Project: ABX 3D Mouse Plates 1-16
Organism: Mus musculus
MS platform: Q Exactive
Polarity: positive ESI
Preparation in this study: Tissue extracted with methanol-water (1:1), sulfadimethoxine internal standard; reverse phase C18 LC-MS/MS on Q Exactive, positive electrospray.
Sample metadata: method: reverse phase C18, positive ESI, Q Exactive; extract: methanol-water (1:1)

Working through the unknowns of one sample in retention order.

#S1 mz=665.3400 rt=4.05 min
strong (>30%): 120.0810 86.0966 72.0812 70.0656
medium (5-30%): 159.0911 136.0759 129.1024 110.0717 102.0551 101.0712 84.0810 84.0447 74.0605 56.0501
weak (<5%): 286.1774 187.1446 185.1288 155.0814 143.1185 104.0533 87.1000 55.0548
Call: Small ions: 136.0759 C8H10NO+, 120.0810 C8H10N+, 110.0717 C5H8N3+, 102.0551 C4H8NO2+, 101.0712 C4H9N2O+, 86.0966 C5H12N+, 84.0810 C5H10N+, 84.0447 C4H6NO+, 74.0605 C3H8NO+, 72.0812 C4H10N+, 70.0656 C4H8N+, 56.0501 C3H6N+. Candidate ion formulas, none certain: C32H49N4O11+ (92% of fragment height). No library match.

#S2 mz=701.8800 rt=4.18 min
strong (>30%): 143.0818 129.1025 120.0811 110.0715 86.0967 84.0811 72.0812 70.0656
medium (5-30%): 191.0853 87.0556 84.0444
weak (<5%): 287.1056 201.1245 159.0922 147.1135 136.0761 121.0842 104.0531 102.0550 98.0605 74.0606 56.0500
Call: Small ions: 143.0818 C6H11N2O2+, 120.0811 C8H10N+, 110.0715 C5H8N3+, 87.0556 C3H7N2O+, 86.0967 C5H12N+, 84.0811 C5H10N+, 84.0444 C4H6NO+, 72.0812 C4H10N+, 70.0656 C4H8N+. Formula: undetermined. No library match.

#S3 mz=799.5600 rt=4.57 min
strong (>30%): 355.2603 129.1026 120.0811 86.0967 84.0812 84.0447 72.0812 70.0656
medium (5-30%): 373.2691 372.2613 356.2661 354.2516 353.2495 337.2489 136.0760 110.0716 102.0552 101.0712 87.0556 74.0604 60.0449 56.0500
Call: Small ions: 136.0760 C8H10NO+, 120.0811 C8H10N+, 110.0716 C5H8N3+, 102.0552 C4H8NO2+, 101.0712 C4H9N2O+, 87.0556 C3H7N2O+, 86.0967 C5H12N+, 84.0812 C5H10N+, 84.0447 C4H6NO+, 74.0604 C3H8NO+, 72.0812 C4H10N+, 70.0656 C4H8N+, 60.0449 C2H6NO+, 56.0500 C3H6N+. Formula: undetermined. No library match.

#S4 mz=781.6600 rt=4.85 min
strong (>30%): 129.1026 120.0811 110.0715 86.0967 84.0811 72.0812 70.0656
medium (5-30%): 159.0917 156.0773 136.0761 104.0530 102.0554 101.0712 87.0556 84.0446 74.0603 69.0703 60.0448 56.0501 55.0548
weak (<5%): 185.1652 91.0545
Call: Small ions: 159.0917 C10H11N2+, 156.0773 C6H10N3O2+, 136.0761 C8H10NO+, 120.0811 C8H10N+, 110.0715 C5H8N3+, 102.0554 C4H8NO2+, 101.0712 C4H9N2O+, 87.0556 C3H7N2O+, 86.0967 C5H12N+, 84.0811 C5H10N+, 84.0446 C4H6NO+, 74.0603 C3H8NO+, 72.0812 C4H10N+, 70.0656 C4H8N+, 69.0703 C5H9+, 60.0448 C2H6NO+, 56.0501 C3H6N+, 55.0548 C4H7+. Formula: undetermined. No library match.

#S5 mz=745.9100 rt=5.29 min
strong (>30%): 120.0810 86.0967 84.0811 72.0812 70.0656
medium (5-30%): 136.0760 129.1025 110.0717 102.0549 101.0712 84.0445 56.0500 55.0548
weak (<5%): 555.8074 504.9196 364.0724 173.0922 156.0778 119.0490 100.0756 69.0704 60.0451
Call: Small ions: 136.0760 C8H10NO+, 120.0810 C8H10N+, 110.0717 C5H8N3+, 102.0549 C4H8NO2+, 101.0712 C4H9N2O+, 86.0967 C5H12N+, 84.0811 C5H10N+, 84.0445 C4H6NO+, 72.0812 C4H10N+, 70.0656 C4H8N+, 56.0500 C3H6N+, 55.0548 C4H7+. Formula: undetermined. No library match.

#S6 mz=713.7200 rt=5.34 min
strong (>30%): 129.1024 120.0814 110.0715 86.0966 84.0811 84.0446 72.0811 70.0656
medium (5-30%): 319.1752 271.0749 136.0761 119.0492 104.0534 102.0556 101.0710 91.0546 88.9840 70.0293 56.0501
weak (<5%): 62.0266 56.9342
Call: Small ions: 136.0761 C8H10NO+, 120.0814 C8H10N+, 110.0715 C5H8N3+, 102.0556 C4H8NO2+, 101.0710 C4H9N2O+, 91.0546 C7H7+, 86.0966 C5H12N+, 84.0811 C5H10N+, 84.0446 C4H6NO+, 72.0811 C4H10N+, 70.0656 C4H8N+, 70.0293 C3H4NO+, 56.0501 C3H6N+. Formula: undetermined. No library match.

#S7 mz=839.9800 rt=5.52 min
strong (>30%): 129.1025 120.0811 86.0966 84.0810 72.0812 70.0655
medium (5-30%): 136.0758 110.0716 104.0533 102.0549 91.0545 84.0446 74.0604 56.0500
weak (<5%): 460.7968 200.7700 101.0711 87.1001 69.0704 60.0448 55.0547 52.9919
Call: Small ions: 136.0758 C8H10NO+, 120.0811 C8H10N+, 110.0716 C5H8N3+, 102.0549 C4H8NO2+, 91.0545 C7H7+, 86.0966 C5H12N+, 84.0810 C5H10N+, 84.0446 C4H6NO+, 74.0604 C3H8NO+, 72.0812 C4H10N+, 70.0655 C4H8N+, 56.0500 C3H6N+. Formula: undetermined. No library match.

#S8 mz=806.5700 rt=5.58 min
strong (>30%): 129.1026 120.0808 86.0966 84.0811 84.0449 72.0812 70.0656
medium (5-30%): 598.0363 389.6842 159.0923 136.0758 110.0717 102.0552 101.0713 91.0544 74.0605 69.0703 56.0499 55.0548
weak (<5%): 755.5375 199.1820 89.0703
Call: Small ions: 159.0923 C10H11N2+, 136.0758 C8H10NO+, 120.0808 C8H10N+, 110.0717 C5H8N3+, 102.0552 C4H8NO2+, 101.0713 C4H9N2O+, 91.0544 C7H7+, 86.0966 C5H12N+, 84.0811 C5H10N+, 84.0449 C4H6NO+, 74.0605 C3H8NO+, 72.0812 C4H10N+, 70.0656 C4H8N+, 69.0703 C5H9+, 56.0499 C3H6N+, 55.0548 C4H7+. Formula: undetermined. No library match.

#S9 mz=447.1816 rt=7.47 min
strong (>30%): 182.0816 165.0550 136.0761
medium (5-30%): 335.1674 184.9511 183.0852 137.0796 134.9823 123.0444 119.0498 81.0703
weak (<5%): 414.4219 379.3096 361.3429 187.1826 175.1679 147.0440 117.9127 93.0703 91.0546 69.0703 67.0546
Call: Small ions: 136.0761 C8H10NO+, 123.0444 C7H7O2+, 81.0703 C6H9+. Formula: undetermined. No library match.
